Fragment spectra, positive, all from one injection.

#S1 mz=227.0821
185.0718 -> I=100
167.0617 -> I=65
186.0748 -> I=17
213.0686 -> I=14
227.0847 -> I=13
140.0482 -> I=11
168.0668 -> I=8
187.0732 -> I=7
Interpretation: Likely methyl 9H-pyrido[3,4-b]indole-3-carboxylate, COC(=O)c1cc2c(cn1)[nH]c1ccccc12 (C13H10N2O2, [M+H]+). Estimated probability 0.74. It comes off at 3.4 min.
Peak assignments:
  140.0482: C10H6N+
  167.0617: C11H7N2+
  185.0718: C11H9N2O+
  187.0732: C12H11O2+
Possible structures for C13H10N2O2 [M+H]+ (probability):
  methyl 9H-pyrido[3,4-b]indole-3-carboxylate, COC(=O)c1cc2c(cn1)[nH]c1ccccc12: 0.74
  COC(=O)c1nccc2c1[nH]c1ccccc12: 0.08
  none of these: 0.18

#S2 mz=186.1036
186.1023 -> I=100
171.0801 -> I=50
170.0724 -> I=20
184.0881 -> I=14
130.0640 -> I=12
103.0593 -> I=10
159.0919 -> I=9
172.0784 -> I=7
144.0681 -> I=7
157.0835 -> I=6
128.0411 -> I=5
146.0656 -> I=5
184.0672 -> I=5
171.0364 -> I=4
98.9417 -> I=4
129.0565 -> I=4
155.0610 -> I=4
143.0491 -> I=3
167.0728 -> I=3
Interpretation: Ion C11H12N3+, likely [M+H]+ of C11H11N3; structure open. Estimated probability 0.86. It comes off at 3.7 min.
Peak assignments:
  130.0640: C9H8N+
  155.0610: C10H7N2+
  159.0919: C10H11N2+
  170.0724: C10H8N3+
  186.1023: precursor
Possible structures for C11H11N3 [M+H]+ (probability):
  N-methyl-5-phenylpyrimidin-2-amine, CNc1ncc(-c2ccccc2)cn1: 0.38
  none of these: 0.62

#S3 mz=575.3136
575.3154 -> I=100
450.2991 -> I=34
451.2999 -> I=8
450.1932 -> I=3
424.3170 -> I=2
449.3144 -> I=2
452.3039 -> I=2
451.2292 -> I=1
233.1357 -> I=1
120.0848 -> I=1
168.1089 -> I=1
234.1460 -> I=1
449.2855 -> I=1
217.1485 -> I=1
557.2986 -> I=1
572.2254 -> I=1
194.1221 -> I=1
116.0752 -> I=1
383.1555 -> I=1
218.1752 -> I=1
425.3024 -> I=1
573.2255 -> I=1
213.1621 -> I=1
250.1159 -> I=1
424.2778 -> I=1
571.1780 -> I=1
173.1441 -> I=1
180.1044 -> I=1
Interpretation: Tentative composition C28H48KN4O6+. Another ion of the same compound would help confirm this. Estimated probability 0.68. It comes off at 3.8 min.
Peak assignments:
  451.2292: C20H36KN4O5+
  575.3154: precursor

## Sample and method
Source given for the study: animalia
Instrument: maXis
Preparation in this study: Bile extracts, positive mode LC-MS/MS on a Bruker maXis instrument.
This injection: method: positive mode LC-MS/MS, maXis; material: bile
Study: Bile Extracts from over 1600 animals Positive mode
Tags: Bile Acids, Animals, Bile Salts
Accession: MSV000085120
